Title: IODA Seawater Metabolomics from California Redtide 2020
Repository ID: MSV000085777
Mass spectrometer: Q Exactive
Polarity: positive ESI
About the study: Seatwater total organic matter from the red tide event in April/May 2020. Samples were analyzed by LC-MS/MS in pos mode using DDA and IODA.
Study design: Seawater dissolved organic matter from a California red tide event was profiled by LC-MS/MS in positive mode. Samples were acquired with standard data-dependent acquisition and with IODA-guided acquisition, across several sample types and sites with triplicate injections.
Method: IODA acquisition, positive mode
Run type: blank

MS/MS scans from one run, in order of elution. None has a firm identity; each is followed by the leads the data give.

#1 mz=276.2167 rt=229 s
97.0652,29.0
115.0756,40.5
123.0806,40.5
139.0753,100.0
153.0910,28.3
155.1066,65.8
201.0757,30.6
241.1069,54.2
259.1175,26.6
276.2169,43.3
Ion formula probably C14H30NO4+. Some main peaks are unassigned, so the spectrum may be mixed.

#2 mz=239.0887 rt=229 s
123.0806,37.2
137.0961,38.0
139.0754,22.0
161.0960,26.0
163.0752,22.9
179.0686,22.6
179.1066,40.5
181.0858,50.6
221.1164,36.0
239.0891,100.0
Ion formula probably C10H16NaO5+. This scan alone may not settle the call.
Peak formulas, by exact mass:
- 163.0752 C10H11O2+ (H5NaO3 lost)
- 179.0686 C8H12NaO3+ (C2H4O2 lost)
- 181.0858 C10H13O3+ (H3NaO2 lost)
- 239.0891 C10H16NaO5+ precursor

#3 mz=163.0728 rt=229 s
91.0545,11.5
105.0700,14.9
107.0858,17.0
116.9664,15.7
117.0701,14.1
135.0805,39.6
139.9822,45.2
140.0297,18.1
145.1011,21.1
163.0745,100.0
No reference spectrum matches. No confident formula. By mass alone: 107.0858 C8H11+, 91.0545 C7H7+. Often a marker: 91.0545 (benzyl or tropylium); isomers are possible.

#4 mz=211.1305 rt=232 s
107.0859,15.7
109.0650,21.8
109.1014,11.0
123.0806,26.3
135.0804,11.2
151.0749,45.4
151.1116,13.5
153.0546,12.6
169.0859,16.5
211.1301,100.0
Ion formula probably C10H20NaO3+. The call may need more than this one scan.
Peak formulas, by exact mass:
- 107.0859 C8H11+
- 109.0650 C7H9O+
- 109.1014 C8H13+
- 151.1116 C10H15O+ (H5NaO2 lost)
- 211.1301 C10H20NaO3+ precursor

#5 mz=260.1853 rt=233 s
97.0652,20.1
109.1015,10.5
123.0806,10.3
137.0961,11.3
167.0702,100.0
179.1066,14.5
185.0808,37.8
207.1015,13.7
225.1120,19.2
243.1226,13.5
Ion C13H26NO4+, likely [M+NH4]+ of C13H22O4; structure open. Some main peaks are unassigned, so the spectrum may be mixed.

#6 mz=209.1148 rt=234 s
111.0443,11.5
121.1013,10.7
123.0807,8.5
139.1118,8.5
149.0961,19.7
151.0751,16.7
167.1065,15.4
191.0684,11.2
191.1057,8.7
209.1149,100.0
Ion formula probably C10H18NaO3+.
Peak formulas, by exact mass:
- 111.0443 C6H7O2+ (C4H11NaO lost)
- 139.1118 C9H15O+ (CH3NaO2 lost)
- 149.0961 C10H13O+ (H5NaO2 lost)
- 167.1065 C10H15O2+ (H3NaO lost)
- 191.1057 C10H16NaO2+ (H2O lost)
- 209.1149 C10H18NaO3+ precursor

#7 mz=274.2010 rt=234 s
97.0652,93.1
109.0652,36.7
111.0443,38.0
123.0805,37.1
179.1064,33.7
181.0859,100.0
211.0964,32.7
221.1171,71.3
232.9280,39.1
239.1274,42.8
Ion C14H28NO4+, likely [M+NH4]+ of C14H24O4; structure open.

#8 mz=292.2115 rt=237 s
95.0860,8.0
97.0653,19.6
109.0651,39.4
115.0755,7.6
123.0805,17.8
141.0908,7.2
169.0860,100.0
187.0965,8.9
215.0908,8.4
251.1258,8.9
Ion formula probably C14H30NO5+. This ion alone may not settle the call. Some main peaks are unassigned, so the spectrum may be mixed.

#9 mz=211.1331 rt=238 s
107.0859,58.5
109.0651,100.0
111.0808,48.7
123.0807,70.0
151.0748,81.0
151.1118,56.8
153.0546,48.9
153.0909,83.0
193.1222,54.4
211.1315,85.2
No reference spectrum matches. No confident formula. Precursor loses H2O to 193.1222, C2H4O2 to 151.1118. By mass alone: 111.0808 C7H11O+, 109.0651 C7H9O+, 107.0859 C8H11+.

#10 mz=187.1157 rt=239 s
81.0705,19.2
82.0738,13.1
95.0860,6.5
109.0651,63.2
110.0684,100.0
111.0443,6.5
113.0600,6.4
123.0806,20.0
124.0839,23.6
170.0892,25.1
Composition C9H16NO3+; not identified further. What was isolated is the M+1 isotope of that ion.

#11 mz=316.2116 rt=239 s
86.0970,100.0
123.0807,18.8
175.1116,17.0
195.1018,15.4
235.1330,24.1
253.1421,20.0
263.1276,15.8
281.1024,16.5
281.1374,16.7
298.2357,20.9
Ion formula probably C16H30NO5+.
Peak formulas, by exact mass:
- 235.1330 C14H19O3+ (C2H11NO2 lost)

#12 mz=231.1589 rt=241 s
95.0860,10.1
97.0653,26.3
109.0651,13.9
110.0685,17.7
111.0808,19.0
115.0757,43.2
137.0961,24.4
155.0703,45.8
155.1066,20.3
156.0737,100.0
Ion C12H23O4+, likely [M+H]+ of C12H22O4; structure open. Some main peaks are unassigned, so the spectrum may be mixed.

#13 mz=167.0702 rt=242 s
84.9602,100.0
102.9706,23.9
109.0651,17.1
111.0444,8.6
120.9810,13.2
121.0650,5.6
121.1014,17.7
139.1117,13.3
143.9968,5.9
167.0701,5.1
Ion C9H11O3+, likely [M+H]+ of C9H10O3; structure open. Some main peaks are unassigned, so the spectrum may be mixed.

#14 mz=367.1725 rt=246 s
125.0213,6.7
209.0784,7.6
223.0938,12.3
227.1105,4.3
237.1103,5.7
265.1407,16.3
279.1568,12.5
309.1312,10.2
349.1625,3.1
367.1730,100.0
Ion C17H28NaO7+, likely [M+Na]+ of C17H28O7; structure open.
Peak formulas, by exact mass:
- 125.0213 C4H6NaO3+
- 209.0784 C9H14NaO4+
- 223.0938 C10H16NaO4+
- 237.1103 C11H18NaO4+
- 265.1407 C13H22NaO4+
- 279.1568 C14H24NaO4+ (C3H4O3 lost)
- 309.1312 C14H22NaO6+ (C3H6O lost)
- 349.1625 C17H26NaO6+ (H2O lost)
- 367.1730 C17H28NaO7+ precursor

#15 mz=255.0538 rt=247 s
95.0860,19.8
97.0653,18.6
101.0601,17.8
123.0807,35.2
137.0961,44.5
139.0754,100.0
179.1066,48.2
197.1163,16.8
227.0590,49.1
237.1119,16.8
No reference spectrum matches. No confident formula. Precursor loses CO to 227.0590. By mass alone: 101.0601 C5H9O2+, 97.0653 C6H9O+, 95.0860 C7H11+.

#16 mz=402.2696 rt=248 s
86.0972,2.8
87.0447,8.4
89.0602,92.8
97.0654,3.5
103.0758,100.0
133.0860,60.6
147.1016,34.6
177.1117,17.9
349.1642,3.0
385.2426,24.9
Likely COCCOCCOCCOCCOCCOCCOCCOCCO (C17H36O9, [M+NH4]+). Class: Organooxygen compounds.
Peak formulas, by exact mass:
- 87.0447 C4H7O2+
- 89.0602 C4H9O2+
- 103.0758 C5H11O2+ (*CCOCCOC)
- 133.0860 C6H13O3+
- 147.1016 C7H15O3+ (*CCOCCOCCOC)
- 177.1117 C8H17O4+
- 385.2426 C17H37O9+ (NH3 lost)
Possible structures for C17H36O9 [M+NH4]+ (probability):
- 76% COCCOCCOCCOCCOCCOCCOCCOCCO
- 24% none of these

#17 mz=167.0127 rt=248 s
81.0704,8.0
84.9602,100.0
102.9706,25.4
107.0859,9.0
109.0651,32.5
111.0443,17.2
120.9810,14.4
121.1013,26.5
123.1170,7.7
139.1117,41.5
Probably not a sample metabolite as such: calcium adduct ion, CaC5H7N2O2+.

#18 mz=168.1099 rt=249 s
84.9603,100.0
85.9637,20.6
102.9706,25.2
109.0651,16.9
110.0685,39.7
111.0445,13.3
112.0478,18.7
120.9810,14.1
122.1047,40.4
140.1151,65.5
Composition C10H15O2+; not identified further. What was isolated is the M+1 isotope of that ion.

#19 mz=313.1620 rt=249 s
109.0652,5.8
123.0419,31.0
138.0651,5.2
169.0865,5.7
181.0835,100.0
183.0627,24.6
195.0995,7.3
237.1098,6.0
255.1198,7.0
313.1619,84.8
Ion C14H26NaO6+, likely [M+Na]+ of C14H26O6; structure open.
Peak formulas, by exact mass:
- 109.0652 C7H9O+
- 123.0419 C5H8NaO2+
- 169.0865 C9H13O3+
- 181.0835 C8H14NaO3+
- 183.0627 C7H12NaO4+
- 195.0995 C9H16NaO3+
- 237.1098 C11H18NaO4+ (C3H8O2 lost)
- 313.1619 C14H26NaO6+ precursor

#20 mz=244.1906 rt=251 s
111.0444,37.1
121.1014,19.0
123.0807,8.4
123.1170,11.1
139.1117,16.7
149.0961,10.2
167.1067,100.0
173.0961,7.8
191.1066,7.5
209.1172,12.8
Ion C13H26NO3+, likely [M+NH4]+ of C13H22O3; structure open.
Peak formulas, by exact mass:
- 111.0444 C6H7O2+
- 123.1170 C9H15+
- 139.1117 C9H15O+
- 149.0961 C10H13O+ (C3H13NO2 lost)
- 167.1067 C10H15O2+ (C3H11NO lost)

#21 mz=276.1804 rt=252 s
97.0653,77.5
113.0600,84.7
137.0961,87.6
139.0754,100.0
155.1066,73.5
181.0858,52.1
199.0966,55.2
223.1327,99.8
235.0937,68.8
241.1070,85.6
Ion C13H26NO5+, likely [M+NH4]+ of C13H22O5; structure open.
Peak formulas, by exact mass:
- 97.0653 C6H9O+
- 113.0600 C6H9O2+
- 155.1066 C9H15O2+
- 181.0858 C10H13O3+ (C3H13NO2 lost)
- 199.0966 C10H15O4+ (C3H11NO lost)
- 223.1327 C13H19O3+ (2 H2O + NH3 lost)

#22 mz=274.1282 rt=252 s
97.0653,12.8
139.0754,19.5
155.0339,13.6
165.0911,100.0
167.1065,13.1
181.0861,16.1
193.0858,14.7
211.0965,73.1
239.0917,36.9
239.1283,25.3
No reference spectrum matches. Ranked ion formulas (unconfirmed): C12H20NO6+, score 0.81. If C12H20NO6+: fragment formulas: 239.0917 C12H15O5+, 211.0965 C11H15O4+, 193.0858 C11H13O3+, 181.0861 C10H13O3+, 167.1065 C10H15O2+, 165.0911 C10H13O2+, 155.0339 C7H7O4+, 97.0653 C6H9O+. Precursor loses H2O + NH3 to 239.0917.

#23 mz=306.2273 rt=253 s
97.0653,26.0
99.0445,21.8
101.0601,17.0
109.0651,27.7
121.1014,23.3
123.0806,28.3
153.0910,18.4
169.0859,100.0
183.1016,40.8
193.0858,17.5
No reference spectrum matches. Ranked ion formulas (unconfirmed): C15H32NO5+, score 0.13. By mass alone: 101.0601 C5H9O2+, 99.0445 C5H7O2+, 97.0653 C6H9O+.

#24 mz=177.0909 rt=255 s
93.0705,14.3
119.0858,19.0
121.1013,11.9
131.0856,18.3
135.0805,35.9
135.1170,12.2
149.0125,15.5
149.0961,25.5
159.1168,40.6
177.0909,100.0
Composition C11H13O2+; not identified further.
Peak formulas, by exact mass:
- 93.0705 C7H9+ (C4H4O2 lost)
- 119.0858 C9H11+ (C2H2O2 lost)
- 131.0856 C10H11+ (CH2O2 lost)
- 135.0805 C9H11O+ (C2H2O lost)
- 149.0961 C10H13O+ (CO lost)
- 177.0909 C11H13O2+ precursor

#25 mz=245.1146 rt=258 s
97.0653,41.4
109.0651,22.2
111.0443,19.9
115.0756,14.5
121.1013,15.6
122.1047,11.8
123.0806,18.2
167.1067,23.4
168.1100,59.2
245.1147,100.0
Ion C13H18NaO3+, likely [M+Na]+ of C13H18O3; structure open.
Peak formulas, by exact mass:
- 97.0653 C6H9O+
- 109.0651 C7H9O+
- 111.0443 C6H7O2+
- 115.0756 C6H11O2+
- 167.1067 C10H15O2+ (C3H3NaO lost)
- 245.1147 C13H18NaO3+ precursor

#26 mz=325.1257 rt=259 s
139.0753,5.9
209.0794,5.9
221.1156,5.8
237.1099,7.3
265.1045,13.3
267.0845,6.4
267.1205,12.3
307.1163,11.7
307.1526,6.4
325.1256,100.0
Ion C14H22NaO7+, likely [M+Na]+ of C14H22O7; structure open.
Peak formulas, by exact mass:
- 209.0794 C9H14NaO4+
- 221.1156 C11H18NaO3+
- 237.1099 C11H18NaO4+ (C3H4O3 lost)
- 265.1045 C12H18NaO5+ (C2H4O2 lost)
- 267.0845 C11H16NaO6+ (C3H6O lost)
- 267.1205 C12H20NaO5+ (C2H2O2 lost)
- 307.1163 C14H20NaO6+ (H2O lost)
- 325.1256 C14H22NaO7+ precursor

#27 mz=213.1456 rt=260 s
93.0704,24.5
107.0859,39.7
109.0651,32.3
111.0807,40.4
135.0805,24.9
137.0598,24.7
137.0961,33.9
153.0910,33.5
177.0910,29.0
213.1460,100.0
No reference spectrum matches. No confident formula.

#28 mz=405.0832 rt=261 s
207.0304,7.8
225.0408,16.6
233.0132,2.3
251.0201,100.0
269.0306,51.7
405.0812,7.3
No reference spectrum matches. Ranked ion formulas (unconfirmed): C20H13N4O6+, score 0.47.

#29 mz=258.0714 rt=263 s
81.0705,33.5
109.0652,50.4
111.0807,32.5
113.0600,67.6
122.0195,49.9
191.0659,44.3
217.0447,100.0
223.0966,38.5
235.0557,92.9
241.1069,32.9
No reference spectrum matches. No confident formula.

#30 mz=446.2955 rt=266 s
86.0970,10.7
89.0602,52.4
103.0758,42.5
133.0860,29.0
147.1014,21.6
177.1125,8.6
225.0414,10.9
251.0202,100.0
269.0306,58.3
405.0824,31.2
Ion C19H44NO10+, likely [M+NH4]+ of C19H40O10; structure open. Some main peaks are unassigned, so the spectrum may be mixed.

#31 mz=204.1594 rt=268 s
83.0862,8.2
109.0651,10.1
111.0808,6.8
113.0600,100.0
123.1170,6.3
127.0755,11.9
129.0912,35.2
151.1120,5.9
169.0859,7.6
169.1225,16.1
Ion C10H22NO3+, likely [M+NH4]+ of C10H18O3; structure open. Some main peaks are unassigned, so the spectrum may be mixed.

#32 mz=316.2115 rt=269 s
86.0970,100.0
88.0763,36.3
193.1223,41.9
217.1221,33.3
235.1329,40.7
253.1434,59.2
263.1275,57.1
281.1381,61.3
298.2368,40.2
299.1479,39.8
Ion formula probably C16H30NO5+. This ion alone may not settle the call.
Peak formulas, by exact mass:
- 86.0970 C5H12N+
- 88.0763 C4H10NO+
- 217.1221 C14H17O2+ (C2H13NO3 lost)
- 235.1329 C14H19O3+ (C2H11NO2 lost)
- 253.1434 C14H21O4+ (C2H9NO lost)

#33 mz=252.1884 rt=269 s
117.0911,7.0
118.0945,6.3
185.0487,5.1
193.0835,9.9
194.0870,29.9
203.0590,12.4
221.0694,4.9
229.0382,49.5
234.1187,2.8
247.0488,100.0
Ion formula probably C12H27O5+. What was isolated is the M+1 isotope of that ion.

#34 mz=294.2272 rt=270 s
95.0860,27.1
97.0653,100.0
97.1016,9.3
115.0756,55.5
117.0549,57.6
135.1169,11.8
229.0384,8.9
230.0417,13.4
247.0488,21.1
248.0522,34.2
Ion C14H32NO5+, likely [M+NH4]+ of C14H28O5; structure open.
Peak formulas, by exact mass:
- 95.0860 C7H11+
- 97.0653 C6H9O+
- 97.1016 C7H13+
- 115.0756 C6H11O2+
- 117.0549 C5H9O3+
- 135.1169 C10H15+
